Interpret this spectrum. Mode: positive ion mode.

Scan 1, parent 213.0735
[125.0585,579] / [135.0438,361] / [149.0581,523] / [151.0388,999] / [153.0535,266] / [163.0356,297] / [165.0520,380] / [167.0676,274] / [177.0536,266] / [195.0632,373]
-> Best ion formula, uncertain: C10H13O5+. tR 1.2 min.
Peak assignments: m/z 195.0632 C10H11O4+ (loss of H2O); m/z 177.0536 C10H9O3+ (loss of 2 H2O); m/z 167.0676 C9H11O3+ (loss of CH2O2); m/z 165.0520 C9H9O3+ (loss of CH4O2); m/z 153.0535 C8H9O3+ (loss of C2H4O2); m/z 151.0388 C8H7O3+ (loss of C2H6O2); m/z 149.0581 C9H9O2+ (loss of CH2O2 + H2O); m/z 135.0438 C8H7O2+ (loss of C2H6O3); m/z 125.0585 C7H9O2+ (loss of C3H4O3)

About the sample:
Organism: Homo sapiens
Acquired on: maXis
Material: skin swab
Project: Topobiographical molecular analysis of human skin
